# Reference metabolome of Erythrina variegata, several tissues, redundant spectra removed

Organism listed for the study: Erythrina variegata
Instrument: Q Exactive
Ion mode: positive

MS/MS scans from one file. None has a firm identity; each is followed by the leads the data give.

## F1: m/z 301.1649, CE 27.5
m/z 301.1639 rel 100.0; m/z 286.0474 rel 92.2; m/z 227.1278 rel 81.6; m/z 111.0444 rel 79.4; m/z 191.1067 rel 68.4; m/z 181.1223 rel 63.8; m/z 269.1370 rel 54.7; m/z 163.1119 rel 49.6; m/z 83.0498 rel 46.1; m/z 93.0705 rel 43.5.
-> Best ion formula, uncertain: C15H25O6+.
Assigned peaks: 301.1639 C15H25O6+ (precursor); 227.1278 C12H19O4+ loss of C3H6O2; 191.1067 C12H15O2+; 181.1223 C11H17O2+; 163.1119 C11H15O+; 111.0444 C6H7O2+; 93.0705 C7H9+; 83.0498 C5H7O+

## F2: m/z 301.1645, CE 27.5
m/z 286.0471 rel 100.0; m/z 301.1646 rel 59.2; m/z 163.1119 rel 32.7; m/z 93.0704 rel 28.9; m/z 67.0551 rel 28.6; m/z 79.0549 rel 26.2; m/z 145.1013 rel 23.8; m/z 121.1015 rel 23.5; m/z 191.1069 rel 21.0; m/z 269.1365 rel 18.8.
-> Best ion formula, uncertain: C15H25O6+.
Assigned peaks: 301.1646 C15H25O6+ (precursor); 191.1069 C12H15O2+; 163.1119 C11H15O+; 145.1013 C11H13+; 121.1015 C9H13+; 93.0704 C7H9+; 79.0549 C6H7+; 67.0551 C5H7+

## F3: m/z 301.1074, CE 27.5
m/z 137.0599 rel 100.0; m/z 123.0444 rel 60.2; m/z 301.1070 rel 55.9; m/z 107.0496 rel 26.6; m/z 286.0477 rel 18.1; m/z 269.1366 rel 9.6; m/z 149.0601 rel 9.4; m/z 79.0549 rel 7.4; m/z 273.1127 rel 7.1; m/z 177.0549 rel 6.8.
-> Ion C17H17O5+, likely [M+H]+ of C17H16O5; structure open.
Assigned peaks: 301.1070 C17H17O5+ (precursor); 273.1127 C16H17O4+ loss of CO; 177.0549 C10H9O3+; 149.0601 C9H9O2+; 137.0599 C8H9O2+; 123.0444 C7H7O2+; 107.0496 C7H7O+; 79.0549 C6H7+
Ranked candidates for C17H16O5 [M+H]+: COc1ccc2c(c1)OC1c3ccc(O)cc3OCC21OC: 0.07; COc1cc(OC)c2c(c1)OCC1c3ccc(O)cc3OC21: 0.06; 8-Hydroxy-3,9-dimethoxypterocarpan, COc1ccc2c(c1)OCC1c3cc(O)c(OC)cc3OC21: 0.06; Sophoracarpan A, COc1ccc2c(c1)OC1c3ccc(O)cc3OC(OC)C21: 0.03; not listed: 0.78

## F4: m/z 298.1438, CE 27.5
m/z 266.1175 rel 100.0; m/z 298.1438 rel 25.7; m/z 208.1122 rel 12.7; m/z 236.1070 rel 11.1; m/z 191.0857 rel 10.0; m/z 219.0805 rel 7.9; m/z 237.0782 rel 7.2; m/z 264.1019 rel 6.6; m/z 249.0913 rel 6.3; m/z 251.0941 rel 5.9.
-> Tentatively Erythraline, COC1C=CC2=CCN3CCc4cc5c(cc4C23C1)OCO5 (C18H19NO3, [M+H]+).
Assigned peaks: 298.1438 C18H20NO3+ (precursor); 266.1175 C17H16NO2+ loss of CH4O; 264.1019 C17H14NO2+ loss of CH6O; 249.0913 C17H13O2+ loss of CH7NO; 236.1070 C16H14NO+ loss of C2H6O2; 219.0805 C16H11O+ loss of C2H9NO2; 208.1122 C15H14N+ loss of C3H6O3; 191.0857 C15H11+
Ranked candidates for C18H19NO3 [M+H]+: Erythraline, COC1C=CC2=CCN3CCc4cc5c(cc4C23C1)OCO5: 0.64; not listed: 0.36

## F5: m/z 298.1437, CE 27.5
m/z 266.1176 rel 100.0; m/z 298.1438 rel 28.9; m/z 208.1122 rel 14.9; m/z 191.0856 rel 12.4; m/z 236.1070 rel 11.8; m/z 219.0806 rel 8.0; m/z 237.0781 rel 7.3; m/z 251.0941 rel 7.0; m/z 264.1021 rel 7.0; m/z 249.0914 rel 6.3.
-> Tentatively Erythraline, COC1C=CC2=CCN3CCc4cc5c(cc4C23C1)OCO5 (C18H19NO3, [M+H]+).
Assigned peaks: 298.1438 C18H20NO3+ (precursor); 266.1176 C17H16NO2+ loss of CH4O; 264.1021 C17H14NO2+ loss of CH6O; 249.0914 C17H13O2+ loss of CH7NO; 236.1070 C16H14NO+ loss of C2H6O2; 219.0806 C16H11O+ loss of C2H9NO2; 208.1122 C15H14N+ loss of C3H6O3; 191.0856 C15H11+
Ranked candidates for C18H19NO3 [M+H]+: Erythraline, COC1C=CC2=CCN3CCc4cc5c(cc4C23C1)OCO5: 0.63; not listed: 0.37

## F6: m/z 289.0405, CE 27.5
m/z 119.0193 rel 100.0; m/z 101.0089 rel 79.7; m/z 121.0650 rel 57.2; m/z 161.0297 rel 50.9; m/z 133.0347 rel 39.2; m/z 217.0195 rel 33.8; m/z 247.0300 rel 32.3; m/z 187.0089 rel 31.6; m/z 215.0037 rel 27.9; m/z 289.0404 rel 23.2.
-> Losses from the precursor: C2H2O to 247.0300. No formula scored well. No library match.

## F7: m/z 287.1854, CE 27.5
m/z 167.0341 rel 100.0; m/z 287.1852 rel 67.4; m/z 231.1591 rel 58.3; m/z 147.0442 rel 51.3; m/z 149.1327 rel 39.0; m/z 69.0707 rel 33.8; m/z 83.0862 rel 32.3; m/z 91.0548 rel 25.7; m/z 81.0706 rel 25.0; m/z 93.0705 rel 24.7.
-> Composition C15H27O5+; not identified further.
Assigned peaks: 287.1852 C15H27O5+ (precursor); 231.1591 C12H23O4+ loss of C3H4O; 149.1327 C11H17+; 147.0442 C9H7O2+; 93.0705 C7H9+; 91.0548 C7H7+; 83.0862 C6H11+; 81.0706 C6H9+; 69.0707 C5H9+

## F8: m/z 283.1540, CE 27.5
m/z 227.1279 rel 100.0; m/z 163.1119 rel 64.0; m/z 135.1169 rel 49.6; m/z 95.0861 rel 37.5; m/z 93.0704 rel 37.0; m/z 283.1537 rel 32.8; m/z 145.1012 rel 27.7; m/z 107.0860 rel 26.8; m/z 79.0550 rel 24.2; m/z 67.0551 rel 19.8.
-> Ion C15H23O5+, likely [M+H]+ of C15H22O5; structure open.
Assigned peaks: 283.1537 C15H23O5+ (precursor); 227.1279 C12H19O4+ loss of C3H4O; 163.1119 C11H15O+; 145.1012 C11H13+; 135.1169 C10H15+; 107.0860 C8H11+; 95.0861 C7H11+; 93.0704 C7H9+; 79.0550 C6H7+; 67.0551 C5H7+

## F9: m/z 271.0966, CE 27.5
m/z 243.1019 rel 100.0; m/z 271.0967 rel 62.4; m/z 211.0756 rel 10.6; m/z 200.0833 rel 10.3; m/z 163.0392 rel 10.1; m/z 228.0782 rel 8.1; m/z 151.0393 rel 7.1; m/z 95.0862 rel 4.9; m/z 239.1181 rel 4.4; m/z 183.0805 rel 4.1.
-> Tentatively COc1ccc(C(O)C(=O)c2ccc(OC)cc2O)cc1 or a related isomer (C16H16O5, [M+H-H2O]+). Class: Stilbenes.
Assigned peaks: 271.0967 C16H15O4+ (precursor); 243.1019 C15H15O3+ loss of CO; 211.0756 C14H11O2+ loss of C2H4O2; 200.0833 C13H12O2+•; 183.0805 C13H11O+ loss of C3H4O3; 163.0392 C9H7O3+; 151.0393 C8H7O3+
Ranked candidates for C16H16O5 [M+H-H2O]+: COc1ccc(C(O)C(=O)c2ccc(OC)cc2O)cc1: 0.32; not listed: 0.68

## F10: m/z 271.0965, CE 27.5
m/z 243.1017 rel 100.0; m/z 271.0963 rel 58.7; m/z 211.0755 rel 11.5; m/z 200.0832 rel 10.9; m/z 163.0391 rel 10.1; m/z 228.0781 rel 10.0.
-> Tentatively COc1ccc(C(O)C(=O)c2ccc(OC)cc2O)cc1 or a related isomer (C16H16O5, [M+H-H2O]+). Class: Stilbenes.
Assigned peaks: 271.0963 C16H15O4+ (precursor); 243.1017 C15H15O3+ loss of CO; 228.0781 C14H12O3+•; 211.0755 C14H11O2+ loss of C2H4O2; 200.0832 C13H12O2+•; 163.0391 C9H7O3+
Ranked candidates for C16H16O5 [M+H-H2O]+: COc1ccc(C(O)C(=O)c2ccc(OC)cc2O)cc1: 0.32; not listed: 0.68

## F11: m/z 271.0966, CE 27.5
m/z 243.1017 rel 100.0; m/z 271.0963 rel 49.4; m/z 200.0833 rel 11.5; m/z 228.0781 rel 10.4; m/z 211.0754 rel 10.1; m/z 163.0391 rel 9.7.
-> Tentatively COc1ccc(C(O)C(=O)c2ccc(OC)cc2O)cc1 or a related isomer (C16H16O5, [M+H-H2O]+). Class: Stilbenes.
Assigned peaks: 271.0963 C16H15O4+ (precursor); 243.1017 C15H15O3+ loss of CO; 228.0781 C14H12O3+•; 211.0754 C14H11O2+ loss of C2H4O2; 200.0833 C13H12O2+•; 163.0391 C9H7O3+
Ranked candidates for C16H16O5 [M+H-H2O]+: COc1ccc(C(O)C(=O)c2ccc(OC)cc2O)cc1: 0.32; not listed: 0.68

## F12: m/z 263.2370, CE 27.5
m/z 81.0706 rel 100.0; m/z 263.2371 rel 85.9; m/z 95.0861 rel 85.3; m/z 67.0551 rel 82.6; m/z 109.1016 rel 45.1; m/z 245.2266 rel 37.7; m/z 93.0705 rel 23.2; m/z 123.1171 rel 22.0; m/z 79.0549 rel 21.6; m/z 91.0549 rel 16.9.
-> Composition C18H31O+; not identified further. Class: Fatty Acyls.
Assigned peaks: 263.2371 C18H31O+ (precursor); 245.2266 C18H29+ loss of H2O; 123.1171 C9H15+; 109.1016 C8H13+; 95.0861 C7H11+; 93.0705 C7H9+; 91.0549 C7H7+; 81.0706 C6H9+; 79.0549 C6H7+; 67.0551 C5H7+

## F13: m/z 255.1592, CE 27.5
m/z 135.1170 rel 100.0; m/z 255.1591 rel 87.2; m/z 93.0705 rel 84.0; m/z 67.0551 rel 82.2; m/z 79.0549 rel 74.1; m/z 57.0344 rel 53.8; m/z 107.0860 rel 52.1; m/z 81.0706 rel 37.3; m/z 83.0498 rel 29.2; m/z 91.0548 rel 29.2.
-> Ion C14H23O4+, likely [M+H]+ of C14H22O4; structure open.
Assigned peaks: 255.1591 C14H23O4+ (precursor); 135.1170 C10H15+; 107.0860 C8H11+; 93.0705 C7H9+; 91.0548 C7H7+; 83.0498 C5H7O+; 81.0706 C6H9+; 79.0549 C6H7+; 67.0551 C5H7+; 57.0344 C3H5O+

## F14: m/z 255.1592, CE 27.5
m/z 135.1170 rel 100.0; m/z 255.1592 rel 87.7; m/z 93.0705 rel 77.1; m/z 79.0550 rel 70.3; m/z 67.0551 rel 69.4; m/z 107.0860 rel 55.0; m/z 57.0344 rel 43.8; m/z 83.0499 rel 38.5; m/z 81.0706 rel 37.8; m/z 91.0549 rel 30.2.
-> Ion C14H23O4+, likely [M+H]+ of C14H22O4; structure open.
Assigned peaks: 255.1592 C14H23O4+ (precursor); 135.1170 C10H15+; 107.0860 C8H11+; 93.0705 C7H9+; 91.0549 C7H7+; 83.0499 C5H7O+; 81.0706 C6H9+; 79.0550 C6H7+; 67.0551 C5H7+; 57.0344 C3H5O+

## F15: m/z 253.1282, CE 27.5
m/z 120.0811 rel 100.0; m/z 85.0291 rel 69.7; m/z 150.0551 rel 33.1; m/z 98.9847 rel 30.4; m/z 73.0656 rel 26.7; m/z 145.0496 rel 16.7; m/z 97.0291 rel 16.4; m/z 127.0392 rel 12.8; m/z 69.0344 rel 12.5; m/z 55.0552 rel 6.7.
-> Losses from the precursor: C6H12O6 to 73.0656. By mass alone: 120.0811 C8H10N+, 97.0291 C5H5O2+, 85.0291 C4H5O2+. Commonly read as 120.0811 (phenylalanine immonium), though other structures fit. No formula scored well. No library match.
